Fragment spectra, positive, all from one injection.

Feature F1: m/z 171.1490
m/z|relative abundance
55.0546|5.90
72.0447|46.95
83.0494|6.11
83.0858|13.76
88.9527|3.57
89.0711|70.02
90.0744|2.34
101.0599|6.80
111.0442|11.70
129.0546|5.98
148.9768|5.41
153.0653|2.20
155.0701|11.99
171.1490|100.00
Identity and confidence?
Tentatively 3-Cyclohexyl-1,1-dimethylurea, CN(C)C(=O)NC1CCCCC1 or a related isomer (C9H18N2O, [M+H]+). Eluted at 9.7 min.
Peak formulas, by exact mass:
  55.0546: C4H7+
  72.0447: C3H6NO+ (loss of C6H13N)
  83.0494: C5H7O+ (loss of C4H12N2)
  83.0858: C6H11+ (loss of C3H8N2O)
  89.0711: C3H9N2O+ (loss of C6H10)
  171.1490: C9H19N2O+ (precursor)
Structure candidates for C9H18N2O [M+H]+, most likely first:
  3-Cyclohexyl-1,1-dimethylurea, CN(C)C(=O)NC1CCCCC1 (0.32)
  other (0.68)

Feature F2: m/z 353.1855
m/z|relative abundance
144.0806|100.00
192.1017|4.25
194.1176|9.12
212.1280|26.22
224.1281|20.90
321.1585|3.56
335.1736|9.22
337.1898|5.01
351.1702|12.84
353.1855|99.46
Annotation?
Ion C21H25N2O3+, likely [M+H]+ of C21H24N2O3; structure open. Eluted at 9.7 min.
Peak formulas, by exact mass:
  144.0806: C10H10N+
  192.1017: C11H14NO2+
  194.1176: C11H16NO2+
  212.1280: C11H18NO3+
  224.1281: C12H18NO3+
  335.1736: C21H23N2O2+ (loss of H2O)
  353.1855: C21H25N2O3+ (precursor)

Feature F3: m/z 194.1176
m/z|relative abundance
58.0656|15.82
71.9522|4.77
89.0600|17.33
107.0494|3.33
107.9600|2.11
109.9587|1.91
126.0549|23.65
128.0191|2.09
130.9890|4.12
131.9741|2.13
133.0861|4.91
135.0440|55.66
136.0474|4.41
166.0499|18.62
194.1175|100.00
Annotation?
Ion C11H16NO2+, likely [M+H]+ of C11H15NO2; structure open. Eluted at 9.5 min.
Peak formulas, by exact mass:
  58.0656: C3H8N+
  107.0494: C7H7O+ (loss of C4H9NO)
  126.0549: C6H8NO2+ (loss of C5H8)
  135.0440: C8H7O2+ (loss of C3H9N)
  194.1175: C11H16NO2+ (precursor)

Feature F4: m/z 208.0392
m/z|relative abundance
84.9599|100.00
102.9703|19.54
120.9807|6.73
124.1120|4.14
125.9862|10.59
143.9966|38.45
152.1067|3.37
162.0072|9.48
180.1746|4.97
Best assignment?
Likely calcium adduct ion: CaC7H10N3O2+. Eluted at 9.7 min.

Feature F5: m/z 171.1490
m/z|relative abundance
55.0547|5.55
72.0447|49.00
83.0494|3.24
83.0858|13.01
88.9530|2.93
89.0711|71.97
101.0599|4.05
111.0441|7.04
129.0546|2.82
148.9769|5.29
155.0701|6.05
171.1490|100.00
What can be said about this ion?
Tentatively 3-Cyclohexyl-1,1-dimethylurea, CN(C)C(=O)NC1CCCCC1 or a related isomer (C9H18N2O, [M+H]+). Eluted at 9.6 min.
Peak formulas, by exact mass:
  55.0547: C4H7+
  72.0447: C3H6NO+ (loss of C6H13N)
  83.0494: C5H7O+ (loss of C4H12N2)
  83.0858: C6H11+ (loss of C3H8N2O)
  89.0711: C3H9N2O+ (loss of C6H10)
  171.1490: C9H19N2O+ (precursor)
Structure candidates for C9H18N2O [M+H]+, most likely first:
  3-Cyclohexyl-1,1-dimethylurea, CN(C)C(=O)NC1CCCCC1 (0.32)
  other (0.68)

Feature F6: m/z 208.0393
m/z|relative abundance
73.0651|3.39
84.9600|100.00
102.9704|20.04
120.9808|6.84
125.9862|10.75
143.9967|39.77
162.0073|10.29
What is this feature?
Likely calcium adduct ion: CaC7H10N3O2+. Eluted at 9.5 min.

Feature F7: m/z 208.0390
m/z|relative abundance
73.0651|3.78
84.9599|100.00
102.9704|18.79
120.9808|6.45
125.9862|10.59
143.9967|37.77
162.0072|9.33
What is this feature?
Likely calcium adduct ion: CaC7H10N3O2+. Eluted at 9.6 min.

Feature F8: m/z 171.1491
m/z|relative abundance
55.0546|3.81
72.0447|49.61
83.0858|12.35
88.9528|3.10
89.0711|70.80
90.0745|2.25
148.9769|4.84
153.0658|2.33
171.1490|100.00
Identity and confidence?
Ion C9H19N2O+, likely [M+H]+ of C9H18N2O; structure open. Eluted at 9.4 min.
Peak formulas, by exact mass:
  55.0546: C4H7+
  72.0447: C3H6NO+ (loss of C6H13N)
  83.0858: C6H11+ (loss of C3H8N2O)
  89.0711: C3H9N2O+ (loss of C6H10)
  171.1490: C9H19N2O+ (precursor)
Structure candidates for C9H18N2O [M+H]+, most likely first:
  3-Cyclohexyl-1,1-dimethylurea, CN(C)C(=O)NC1CCCCC1 (0.14)
  other (0.86)

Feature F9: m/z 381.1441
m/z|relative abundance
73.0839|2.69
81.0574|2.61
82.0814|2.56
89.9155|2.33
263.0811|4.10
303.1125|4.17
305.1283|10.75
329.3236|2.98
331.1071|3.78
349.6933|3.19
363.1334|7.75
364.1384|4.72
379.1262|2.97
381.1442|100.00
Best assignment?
Tentative composition C21H21N2O5+. Eluted at 9.7 min.
Peak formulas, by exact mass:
  263.0811: C16H11N2O2+
  303.1125: C19H15N2O2+ (loss of C2H6O3)
  305.1283: C19H17N2O2+ (loss of C2H4O3)
  331.1071: C20H15N2O3+ (loss of CH6O2)
  363.1334: C21H19N2O4+ (loss of H2O)
  381.1442: C21H21N2O5+ (precursor)

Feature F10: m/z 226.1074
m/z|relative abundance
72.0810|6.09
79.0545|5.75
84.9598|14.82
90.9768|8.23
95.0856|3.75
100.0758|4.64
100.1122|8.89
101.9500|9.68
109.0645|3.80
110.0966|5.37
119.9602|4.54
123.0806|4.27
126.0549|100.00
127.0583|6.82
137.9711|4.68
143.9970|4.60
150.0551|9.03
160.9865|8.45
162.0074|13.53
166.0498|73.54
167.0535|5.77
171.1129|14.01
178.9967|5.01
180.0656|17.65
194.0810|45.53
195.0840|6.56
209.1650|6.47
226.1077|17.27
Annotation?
Ion C11H16NO4+, likely [M+H]+ of C11H15NO4; structure open. Eluted at 9.4 min.
Peak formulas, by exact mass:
  72.0810: C4H10N+
  79.0545: C6H7+
  100.0758: C5H10NO+
  110.0966: C7H12N+
  123.0806: C8H11O+
  126.0549: C6H8NO2+
  150.0551: C8H8NO2+ (loss of C3H8O2)
  166.0498: C8H8NO3+ (loss of C3H8O)
  180.0656: C9H10NO3+ (loss of C2H6O)
  194.0810: C10H12NO3+ (loss of CH4O)
  226.1077: C11H16NO4+ (precursor)

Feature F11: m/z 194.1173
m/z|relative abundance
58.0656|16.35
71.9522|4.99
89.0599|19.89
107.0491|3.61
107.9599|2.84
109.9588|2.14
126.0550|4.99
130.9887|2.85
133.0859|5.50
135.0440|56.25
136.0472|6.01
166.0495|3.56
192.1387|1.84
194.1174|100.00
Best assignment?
Ion C11H16NO2+, likely [M+H]+ of C11H15NO2; structure open. This scan alone may not settle the call. Eluted at 9.5 min.
Peak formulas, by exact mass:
  58.0656: C3H8N+
  107.0491: C7H7O+ (loss of C4H9NO)
  126.0550: C6H8NO2+ (loss of C5H8)
  135.0440: C8H7O2+ (loss of C3H9N)
  194.1174: C11H16NO2+ (precursor)

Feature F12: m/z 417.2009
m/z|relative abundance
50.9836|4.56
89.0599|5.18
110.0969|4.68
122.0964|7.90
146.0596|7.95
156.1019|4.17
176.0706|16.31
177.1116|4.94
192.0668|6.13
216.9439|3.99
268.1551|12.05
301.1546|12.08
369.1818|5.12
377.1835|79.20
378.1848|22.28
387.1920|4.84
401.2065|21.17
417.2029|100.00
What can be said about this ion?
Tentative composition C22H29N2O6+. This scan alone may not settle the call. Eluted at 9.5 min.
Peak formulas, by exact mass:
  110.0969: C7H12N+
  122.0964: C8H12N+
  146.0596: C9H8NO+
  156.1019: C8H14NO2+
  176.0706: C10H10NO2+
  268.1551: C14H22NO4+
  301.1546: C17H21N2O3+
  369.1818: C21H25N2O4+ (loss of CH4O2)
  377.1835: C20H27NO6+•
  387.1920: C21H27N2O5+ (loss of CH2O)
  417.2029: C22H29N2O6+ (precursor)

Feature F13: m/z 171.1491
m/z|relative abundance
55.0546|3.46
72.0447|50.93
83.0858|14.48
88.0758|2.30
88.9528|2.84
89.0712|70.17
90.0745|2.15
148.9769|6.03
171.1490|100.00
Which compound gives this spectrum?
Ion C9H19N2O+, likely [M+H]+ of C9H18N2O; structure open. Eluted at 9.5 min.
Peak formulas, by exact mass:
  55.0546: C4H7+
  72.0447: C3H6NO+ (loss of C6H13N)
  83.0858: C6H11+ (loss of C3H8N2O)
  89.0712: C3H9N2O+ (loss of C6H10)
  171.1490: C9H19N2O+ (precursor)
Structure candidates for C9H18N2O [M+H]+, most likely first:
  3-Cyclohexyl-1,1-dimethylurea, CN(C)C(=O)NC1CCCCC1 (0.14)
  other (0.86)

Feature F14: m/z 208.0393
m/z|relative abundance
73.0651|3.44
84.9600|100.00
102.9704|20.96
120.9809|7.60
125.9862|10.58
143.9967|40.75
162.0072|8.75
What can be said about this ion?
Likely calcium adduct ion: CaC7H10N3O2+. Eluted at 9.4 min.

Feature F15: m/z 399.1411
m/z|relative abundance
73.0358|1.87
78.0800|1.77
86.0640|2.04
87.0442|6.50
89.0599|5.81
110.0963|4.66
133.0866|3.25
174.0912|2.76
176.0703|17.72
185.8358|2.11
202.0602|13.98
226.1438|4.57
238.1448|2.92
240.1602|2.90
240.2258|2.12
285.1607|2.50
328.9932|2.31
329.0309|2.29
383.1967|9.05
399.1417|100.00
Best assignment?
By mass alone: 133.0866 C6H13O3+, 110.0963 C7H12N+, 89.0599 C4H9O2+, 87.0442 C4H7O2+. Formula: undetermined. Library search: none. Eluted at 9.7 min.

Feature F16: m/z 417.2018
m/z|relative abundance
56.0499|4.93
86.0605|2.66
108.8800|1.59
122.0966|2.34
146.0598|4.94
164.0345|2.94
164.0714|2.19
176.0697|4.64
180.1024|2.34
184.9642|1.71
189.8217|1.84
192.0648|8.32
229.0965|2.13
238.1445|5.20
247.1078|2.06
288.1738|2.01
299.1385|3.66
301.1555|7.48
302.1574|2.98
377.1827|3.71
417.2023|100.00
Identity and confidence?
Tentative composition C22H29N2O6+. Eluted at 9.5 min.
Peak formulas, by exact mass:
  56.0499: C3H6N+
  86.0605: C4H8NO+
  122.0966: C8H12N+
  146.0598: C9H8NO+
  164.0345: C8H6NO3+
  164.0714: C9H10NO2+
  176.0697: C10H10NO2+
  180.1024: C10H14NO2+
  192.0648: C10H10NO3+
  229.0965: C13H13N2O2+
  238.1445: C13H20NO3+
  247.1078: C13H15N2O3+
  288.1738: C21H22N+
  299.1385: C17H19N2O3+
  301.1555: C17H21N2O3+
  377.1827: C20H27NO6+•
  417.2023: C22H29N2O6+ (precursor)

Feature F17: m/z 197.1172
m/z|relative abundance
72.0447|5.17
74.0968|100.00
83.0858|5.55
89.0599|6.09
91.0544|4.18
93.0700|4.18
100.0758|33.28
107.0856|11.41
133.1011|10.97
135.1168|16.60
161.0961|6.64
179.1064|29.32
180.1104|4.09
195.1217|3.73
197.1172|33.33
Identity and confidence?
The ion is C11H17O3+. Much of the strong signal is not assigned to this ion. Eluted at 9.4 min.

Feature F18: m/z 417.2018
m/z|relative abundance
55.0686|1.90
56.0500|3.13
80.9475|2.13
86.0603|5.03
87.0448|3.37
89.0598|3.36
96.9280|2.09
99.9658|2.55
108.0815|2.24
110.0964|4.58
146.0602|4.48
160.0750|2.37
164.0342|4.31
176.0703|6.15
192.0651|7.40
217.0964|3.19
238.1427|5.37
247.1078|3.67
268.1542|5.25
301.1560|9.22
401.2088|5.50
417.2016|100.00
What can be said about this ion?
Tentative composition C22H29N2O6+. Eluted at 9.4 min.
Peak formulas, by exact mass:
  56.0500: C3H6N+
  86.0603: C4H8NO+
  87.0448: C4H7O2+
  108.0815: C7H10N+
  110.0964: C7H12N+
  146.0602: C9H8NO+
  160.0750: C10H10NO+
  164.0342: C8H6NO3+
  176.0703: C10H10NO2+
  192.0651: C10H10NO3+
  217.0964: C12H13N2O2+
  238.1427: C13H20NO3+
  247.1078: C13H15N2O3+
  268.1542: C14H22NO4+
  301.1560: C17H21N2O3+
  417.2016: C22H29N2O6+ (precursor)

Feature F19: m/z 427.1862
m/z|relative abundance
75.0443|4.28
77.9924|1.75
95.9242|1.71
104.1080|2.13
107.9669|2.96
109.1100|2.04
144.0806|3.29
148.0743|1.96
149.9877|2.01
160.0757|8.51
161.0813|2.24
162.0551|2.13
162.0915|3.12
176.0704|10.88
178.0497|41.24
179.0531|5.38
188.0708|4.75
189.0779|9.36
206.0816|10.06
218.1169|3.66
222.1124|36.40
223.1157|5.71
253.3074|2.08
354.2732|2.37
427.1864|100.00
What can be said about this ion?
Ion C23H27N2O6+, likely [M+H]+ of C23H26N2O6; structure open. Eluted at 9.4 min.
Peak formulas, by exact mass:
  75.0443: C3H7O2+
  104.1080: C5H14NO+
  144.0806: C10H10N+
  160.0757: C10H10NO+
  162.0551: C9H8NO2+
  162.0915: C10H12NO+
  176.0704: C10H10NO2+
  178.0497: C9H8NO3+
  188.0708: C11H10NO2+
  189.0779: C11H11NO2+•
  206.0816: C11H12NO3+
  218.1169: C13H16NO2+
  222.1124: C12H16NO3+
  427.1864: C23H27N2O6+ (precursor)

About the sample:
Organism: Mitragyna speciosa
Mass spectrometer: Q Exactive Plus
Method: positive mode, Q Exactive Plus
Strain: red vein
Material: leaf
Data set: Mitragyna speciosa alkaloid fraction from MeOH crude extract
Accession: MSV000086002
